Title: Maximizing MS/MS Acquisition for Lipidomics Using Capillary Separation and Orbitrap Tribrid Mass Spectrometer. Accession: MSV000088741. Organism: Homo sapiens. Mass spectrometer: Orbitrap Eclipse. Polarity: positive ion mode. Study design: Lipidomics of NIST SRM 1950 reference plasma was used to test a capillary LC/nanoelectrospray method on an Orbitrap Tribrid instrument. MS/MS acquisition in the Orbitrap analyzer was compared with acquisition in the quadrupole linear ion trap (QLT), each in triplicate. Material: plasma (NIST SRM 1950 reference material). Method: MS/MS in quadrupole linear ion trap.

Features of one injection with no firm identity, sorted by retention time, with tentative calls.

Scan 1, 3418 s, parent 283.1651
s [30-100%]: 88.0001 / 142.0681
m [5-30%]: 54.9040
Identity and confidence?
Best ion formula, uncertain: C14H23N2O4+. A better scan would help confirm this. Much of the strong signal is not assigned to this ion.

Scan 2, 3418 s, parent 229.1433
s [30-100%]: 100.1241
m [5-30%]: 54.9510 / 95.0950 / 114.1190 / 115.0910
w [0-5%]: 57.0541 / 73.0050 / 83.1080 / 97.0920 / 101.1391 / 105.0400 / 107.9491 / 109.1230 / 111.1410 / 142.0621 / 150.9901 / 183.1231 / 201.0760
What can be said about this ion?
Best ion formula, uncertain: C12H21O4+. (p = 0.66)

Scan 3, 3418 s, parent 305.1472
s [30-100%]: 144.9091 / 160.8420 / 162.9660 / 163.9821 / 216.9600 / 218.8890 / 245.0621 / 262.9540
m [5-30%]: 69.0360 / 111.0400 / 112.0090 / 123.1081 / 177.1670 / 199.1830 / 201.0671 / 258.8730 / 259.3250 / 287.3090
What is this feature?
Best ion formula, uncertain: C14H22N2NaO4+. This ion alone may not settle the call. Much of the strong signal is not assigned to this ion.

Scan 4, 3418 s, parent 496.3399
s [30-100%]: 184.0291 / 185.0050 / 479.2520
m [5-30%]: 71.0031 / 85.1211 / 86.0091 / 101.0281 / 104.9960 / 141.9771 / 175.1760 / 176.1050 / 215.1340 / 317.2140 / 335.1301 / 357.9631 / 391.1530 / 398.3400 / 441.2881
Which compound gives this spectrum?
Composition C24H51NO7P+; not identified further. A better scan would help confirm this. Much of the strong signal is not assigned to this ion.

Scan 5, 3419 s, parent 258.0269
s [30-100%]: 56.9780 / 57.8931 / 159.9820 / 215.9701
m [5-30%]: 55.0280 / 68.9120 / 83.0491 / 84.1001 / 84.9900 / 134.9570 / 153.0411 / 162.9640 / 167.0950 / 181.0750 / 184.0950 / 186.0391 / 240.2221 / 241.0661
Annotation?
Formula: undetermined. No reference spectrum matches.

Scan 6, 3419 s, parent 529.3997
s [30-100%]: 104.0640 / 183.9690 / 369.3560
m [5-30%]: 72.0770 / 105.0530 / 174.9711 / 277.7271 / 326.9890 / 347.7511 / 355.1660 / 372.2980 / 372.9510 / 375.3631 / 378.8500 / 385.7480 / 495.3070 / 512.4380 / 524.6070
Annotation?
Best ion formula, uncertain: C32H53N2O4+. Much of the strong signal is not assigned to this ion.

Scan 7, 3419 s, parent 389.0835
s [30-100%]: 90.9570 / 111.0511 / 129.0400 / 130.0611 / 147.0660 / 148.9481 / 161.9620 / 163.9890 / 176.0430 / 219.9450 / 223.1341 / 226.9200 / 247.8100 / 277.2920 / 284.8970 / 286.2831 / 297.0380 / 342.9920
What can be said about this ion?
Formula: undetermined. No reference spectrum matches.

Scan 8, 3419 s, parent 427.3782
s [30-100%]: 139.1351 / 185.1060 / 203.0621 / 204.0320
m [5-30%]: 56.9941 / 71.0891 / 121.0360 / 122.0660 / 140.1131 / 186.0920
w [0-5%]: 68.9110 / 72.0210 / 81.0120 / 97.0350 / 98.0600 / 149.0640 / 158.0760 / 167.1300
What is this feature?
Composition C26H51O4+; not identified further. A better scan would help confirm this. Much of the strong signal is not assigned to this ion.
